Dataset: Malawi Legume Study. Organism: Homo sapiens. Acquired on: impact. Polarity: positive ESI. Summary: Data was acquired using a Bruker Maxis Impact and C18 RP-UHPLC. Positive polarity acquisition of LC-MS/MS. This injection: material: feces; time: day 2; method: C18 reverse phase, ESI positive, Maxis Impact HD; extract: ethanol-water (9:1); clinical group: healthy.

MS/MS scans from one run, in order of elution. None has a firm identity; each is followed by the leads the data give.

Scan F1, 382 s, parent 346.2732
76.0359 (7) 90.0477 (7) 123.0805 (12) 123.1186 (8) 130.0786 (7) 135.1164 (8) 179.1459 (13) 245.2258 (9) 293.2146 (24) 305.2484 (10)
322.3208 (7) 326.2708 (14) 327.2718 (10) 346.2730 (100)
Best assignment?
Ion formula probably C22H36NO2+. This scan alone may not settle the call.

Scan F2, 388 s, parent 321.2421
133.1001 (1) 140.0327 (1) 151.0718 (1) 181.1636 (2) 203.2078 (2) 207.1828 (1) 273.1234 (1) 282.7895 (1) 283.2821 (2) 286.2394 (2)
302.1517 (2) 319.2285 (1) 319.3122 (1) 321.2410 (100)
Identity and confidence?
The ion is C20H33O3+. This scan alone may not settle the call.

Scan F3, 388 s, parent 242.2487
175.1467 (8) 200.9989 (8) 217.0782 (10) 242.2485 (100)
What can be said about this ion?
Ion formula probably C15H32NO+. This scan alone may not settle the call.

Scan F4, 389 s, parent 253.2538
81.0694 (20)(C6H9+) 83.0841 (10)(C6H11+) 85.0649 (9)(C5H9O+) 86.0973 (9) 95.0838 (23) 123.1175 (17)(C9H15+) 125.1004 (12) 125.1342 (9)(C9H17+) 141.1283 (100)(C9H17O+) 151.1481 (19)(C11H19+)
169.1617 (9) 213.0939 (13) 236.2361 (11) 253.2549 (89)(C17H33O+ (precursor))
Which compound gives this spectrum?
Ion formula probably C17H33O+.

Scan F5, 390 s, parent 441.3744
95.0853 (33)(C7H11+) 121.1020 (28)(C9H13+) 140.0689 (38) 163.1484 (25)(C12H19+) 177.1661 (26) 189.1676 (27) 193.1621 (25) 203.1807 (47)(C15H23+) 215.1807 (27)(C16H23+) 221.1922 (30)(C15H25O+)
233.1918 (37)(C16H25O+) 423.3684 (60) 424.3652 (24) 441.3739 (100)(C30H49O2+ (precursor))
What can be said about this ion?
The ion is C30H49O2+. Likely class: Prenol lipids.

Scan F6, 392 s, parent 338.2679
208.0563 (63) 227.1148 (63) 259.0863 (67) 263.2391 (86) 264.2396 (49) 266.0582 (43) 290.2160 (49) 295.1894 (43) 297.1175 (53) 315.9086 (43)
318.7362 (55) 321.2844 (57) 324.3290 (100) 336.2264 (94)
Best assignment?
Ion formula probably C20H36NO3+. This scan alone may not settle the call.

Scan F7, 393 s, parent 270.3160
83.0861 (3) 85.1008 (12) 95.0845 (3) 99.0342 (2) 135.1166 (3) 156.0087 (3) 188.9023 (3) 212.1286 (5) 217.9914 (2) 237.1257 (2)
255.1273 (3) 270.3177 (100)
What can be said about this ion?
The ion is C18H40N+.

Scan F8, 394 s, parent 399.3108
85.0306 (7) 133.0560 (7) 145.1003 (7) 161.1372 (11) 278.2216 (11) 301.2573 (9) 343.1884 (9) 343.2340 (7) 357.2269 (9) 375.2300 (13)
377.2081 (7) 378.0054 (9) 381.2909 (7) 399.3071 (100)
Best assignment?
The ion is C21H44NaO5+. This ion alone may not settle the call.

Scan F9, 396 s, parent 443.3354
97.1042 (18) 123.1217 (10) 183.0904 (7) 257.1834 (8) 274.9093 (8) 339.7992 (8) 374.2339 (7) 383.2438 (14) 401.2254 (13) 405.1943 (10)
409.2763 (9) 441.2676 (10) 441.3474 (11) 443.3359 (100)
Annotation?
The ion is C23H48NaO6+. This ion alone may not settle the call.

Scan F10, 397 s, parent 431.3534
83.0871 (7)(C6H11+) 85.0642 (5)(C5H9O+) 95.0832 (5) 107.0872 (4)(C8H11+) 123.0818 (6)(C8H11O+) 151.0749 (100)(C9H11O2+) 166.0974 (4) 194.2164 (4) 226.9519 (4) 366.3020 (4)
414.3441 (5) 428.3719 (5) 429.3509 (9) 431.3564 (45)
What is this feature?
Ion formula probably C28H47O3+.

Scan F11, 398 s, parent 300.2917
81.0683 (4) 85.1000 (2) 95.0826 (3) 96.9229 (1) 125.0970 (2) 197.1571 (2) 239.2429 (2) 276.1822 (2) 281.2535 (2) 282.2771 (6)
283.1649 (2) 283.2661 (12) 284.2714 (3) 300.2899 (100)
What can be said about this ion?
[M+H]+ of C18H37NO2; a weak lead is Palmitoylethanolamide, CCCCCCCCCCCCCCCC(=O)NCCO or something close to it.

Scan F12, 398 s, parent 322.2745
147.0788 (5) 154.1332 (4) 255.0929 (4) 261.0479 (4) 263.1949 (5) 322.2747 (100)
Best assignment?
Ion formula probably C20H36NO2+. This scan alone may not settle the call.

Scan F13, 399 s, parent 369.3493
113.1084 (3) 114.0911 (67)(C6H12NO+) 115.0948 (7) 131.1186 (92)(C6H15N2O+) 132.1199 (12) 133.1277 (3) 169.1254 (3) 206.9684 (3) 310.3130 (21)(C20H40NO+ loss of C2H5NO) 327.3372 (8)(C20H43N2O+ loss of C2H2O)
341.2682 (3) 352.6844 (3) 362.7313 (3) 369.3490 (100)(C22H45N2O2+ (precursor))
Identity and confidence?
[M+H]+ of C22H44N2O2; a weak lead is CCCCCCCCCCCCCCCC(=O)NCCCCNC(C)=O or something close to it. This structure is predicted, not taken from a compound database. Likely class: Carboximidic acids and derivatives.
Chance of each structure for C22H44N2O2 [M+H]+: CCCCCCCCCCCCCCCC(=O)NCCCCNC(C)=O (in silico) 0.76 | not listed 0.24

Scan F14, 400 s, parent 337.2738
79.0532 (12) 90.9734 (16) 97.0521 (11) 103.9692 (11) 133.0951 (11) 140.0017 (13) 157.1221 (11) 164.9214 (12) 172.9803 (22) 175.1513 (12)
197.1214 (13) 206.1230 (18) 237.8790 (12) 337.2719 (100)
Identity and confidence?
The ion is C21H37O3+. This scan alone may not settle the call.

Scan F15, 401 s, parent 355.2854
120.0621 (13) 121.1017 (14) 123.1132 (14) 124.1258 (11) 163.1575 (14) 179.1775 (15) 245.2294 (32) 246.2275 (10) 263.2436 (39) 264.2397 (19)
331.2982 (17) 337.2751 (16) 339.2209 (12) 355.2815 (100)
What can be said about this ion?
The ion is C21H39O4+.

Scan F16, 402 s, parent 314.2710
76.0391 (100)(C2H6NO2+) 83.0870 (4)(C6H11+) 85.0989 (6) 95.0840 (10) 97.0992 (5) 99.0804 (3) 99.1153 (3) 123.1204 (3) 149.0609 (8) 151.1478 (3)
239.2407 (24) 240.2327 (3) 272.9300 (3) 314.2739 (15)
What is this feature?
[M+H]+ of C18H35NO3; a weak lead is N-palmitoylglycine, CCCCCCCCCCCCCCCC(=O)NCC(=O)O or something close to it. Likely class: Carboxylic acids and derivatives. This scan alone may not settle the call.
Chance of each structure for C18H35NO3 [M+H]+: N-palmitoylglycine, CCCCCCCCCCCCCCCC(=O)NCC(=O)O 0.52 | not listed 0.48

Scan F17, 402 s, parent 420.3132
91.0578 (6) 110.0700 (9) 119.0499 (10)(C8H7O+) 123.0418 (11) 136.0773 (81)(C8H10NO+) 137.0806 (22) 156.0805 (12)(C11H10N+) 161.0297 (7) 165.0346 (9) 165.0560 (46)(C9H9O3+)
182.0812 (100)(C9H12NO3+) 239.1472 (11) 400.3303 (8) 420.3101 (28)(C25H42NO4+ (precursor))
What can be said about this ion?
[M+H]+ of C25H41NO4; probably Tyr-C16:0, CCCCCCCCCCCCCCCC(=O)NC(Cc1ccc(O)cc1)C(=O)O or a near isomer. Likely class: Carboxylic acids and derivatives.
Chance of each structure for C25H41NO4 [M+H]+: Tyr-C16:0, CCCCCCCCCCCCCCCC(=O)NC(Cc1ccc(O)cc1)C(=O)O 0.77 | not listed 0.23

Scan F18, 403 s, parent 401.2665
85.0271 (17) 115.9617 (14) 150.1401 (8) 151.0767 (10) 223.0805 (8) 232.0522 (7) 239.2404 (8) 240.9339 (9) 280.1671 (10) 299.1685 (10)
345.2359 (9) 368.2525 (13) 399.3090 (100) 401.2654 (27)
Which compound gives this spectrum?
Ion formula probably C23H38NaO4+. This ion alone may not settle the call.

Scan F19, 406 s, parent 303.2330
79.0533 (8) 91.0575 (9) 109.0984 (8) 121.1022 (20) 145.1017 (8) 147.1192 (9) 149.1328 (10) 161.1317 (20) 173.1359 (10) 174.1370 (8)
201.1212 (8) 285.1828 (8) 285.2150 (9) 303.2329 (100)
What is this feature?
Ion formula probably C20H31O2+.

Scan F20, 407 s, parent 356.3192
81.0688 (18)(C6H9+) 95.0520 (9) 100.0749 (100)(C5H10NO+) 117.0694 (9)(C9H9+) 118.0859 (21)(C5H12NO2+) 119.0895 (9) 145.1050 (9) 213.1448 (9) 263.2332 (13) 303.1815 (9)
317.1794 (10) 338.3358 (13) 354.2885 (16) 356.3142 (31)(C21H42NO3+ (precursor))
Best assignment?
Ion C21H42NO3+, likely [M+H]+ of C21H41NO3; structure open.

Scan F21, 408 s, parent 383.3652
86.0980 (19)(C5H12N+) 102.0536 (4)(C4H8NO2+) 120.0645 (14) 128.1077 (26)(C7H14NO+) 145.1337 (63)(C7H17N2O+) 146.1333 (3) 265.2584 (2) 303.1861 (11) 304.0431 (2) 321.1983 (3)
324.3224 (6) 341.3571 (9) 381.1182 (3) 383.3650 (100)(C23H47N2O2+ (precursor))
What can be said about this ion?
Ion C23H47N2O2+, likely [M+H]+ of C23H46N2O2; structure open.
Chance of each structure for C23H46N2O2 [M+H]+: CCCCCCCCCCCCCCCC(=O)NCCCCCNC(C)=O (in silico) 0.13 | not listed 0.87

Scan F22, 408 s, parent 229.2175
85.1011 (12)(C6H13+) 89.0608 (21) 95.0857 (4)(C7H11+) 101.0584 (4)(C5H9O2+) 103.0753 (13)(C5H11O2+) 115.0752 (3)(C6H11O2+) 117.0918 (5)(C6H13O2+) 121.0852 (2) 135.1143 (2) 137.1345 (2)
139.1065 (2) 191.1777 (3) 209.1868 (4) 229.2168 (100)(C14H29O2+ (precursor))
What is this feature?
Ion C14H29O2+, likely [M+H]+ of C14H28O2; structure open. Likely class: Fatty Acyls.

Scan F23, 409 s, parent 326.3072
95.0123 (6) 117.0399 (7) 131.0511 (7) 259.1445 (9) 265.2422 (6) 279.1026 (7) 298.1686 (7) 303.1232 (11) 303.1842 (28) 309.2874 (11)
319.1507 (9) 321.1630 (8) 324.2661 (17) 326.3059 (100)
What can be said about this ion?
Ion formula probably C20H40NO2+.

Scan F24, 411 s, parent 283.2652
81.0676 (25) 83.0858 (28)(C6H11+) 95.0864 (26)(C7H11+) 97.0665 (23)(C6H9O+) 121.1003 (29)(C9H13+) 135.1162 (65)(C10H15+) 139.1122 (19)(C9H15O+) 149.1335 (32)(C11H17+) 163.1478 (29) 219.2098 (100)(C16H27+ loss of C2H8O2)
237.2248 (88) 247.2430 (44)(C18H31+ loss of 2 H2O) 265.2567 (23) 283.2629 (68)(C18H35O2+ (precursor))
What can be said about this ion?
Ion C18H35O2+, likely [M+H]+ of C18H34O2; structure open.

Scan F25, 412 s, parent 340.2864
76.0386 (100)(C2H6NO2+) 91.0575 (8) 93.0691 (7)(C7H9+) 111.1178 (7)(C8H15+) 121.1016 (21)(C9H13+) 132.1067 (9) 135.1178 (20)(C10H15+) 177.1594 (6) 265.2546 (15)(C18H33O+ loss of C2H5NO2) 296.3040 (7)
313.0023 (8) 334.2177 (7) 338.1091 (14) 340.2867 (67)(C20H38NO3+ (precursor))
What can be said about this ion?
Ion C20H38NO3+, likely [M+H]+ of C20H37NO3; structure open. Likely class: Carboxylic acids and derivatives.

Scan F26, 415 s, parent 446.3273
95.0865 (6)(C7H11+) 119.0513 (8) 136.0748 (54)(C8H10NO+) 147.0448 (5)(C9H7O2+) 165.0543 (26)(C9H9O3+) 182.0827 (100)(C9H12NO3+) 183.0872 (9) 368.9918 (4) 384.2513 (5)(C24H34NO3+ loss of C3H10O) 388.1765 (5)
398.7968 (5) 426.3095 (6) 444.3400 (6) 446.3287 (38)(C27H44NO4+ (precursor))
What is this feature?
The ion is C27H44NO4+. Likely class: Carboxylic acids and derivatives. This scan alone may not settle the call.

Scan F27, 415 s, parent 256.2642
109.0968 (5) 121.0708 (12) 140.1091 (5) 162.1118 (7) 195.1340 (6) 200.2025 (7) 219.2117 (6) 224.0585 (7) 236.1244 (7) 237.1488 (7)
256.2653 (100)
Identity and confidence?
Ion formula probably C16H34NO+. This scan alone may not settle the call.

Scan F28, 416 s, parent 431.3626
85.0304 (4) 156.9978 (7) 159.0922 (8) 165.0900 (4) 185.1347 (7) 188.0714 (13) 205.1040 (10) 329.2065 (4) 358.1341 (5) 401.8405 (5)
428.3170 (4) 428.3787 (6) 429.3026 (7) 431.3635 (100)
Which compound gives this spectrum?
Ion formula probably C25H48N2NaO2+. This ion alone may not settle the call.

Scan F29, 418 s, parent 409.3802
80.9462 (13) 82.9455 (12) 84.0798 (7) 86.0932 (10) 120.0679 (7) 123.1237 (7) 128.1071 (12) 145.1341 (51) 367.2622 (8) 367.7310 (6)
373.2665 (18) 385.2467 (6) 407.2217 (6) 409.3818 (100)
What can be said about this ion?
Ion C25H49N2O2+, likely [M+H]+ of C25H48N2O2; structure open.
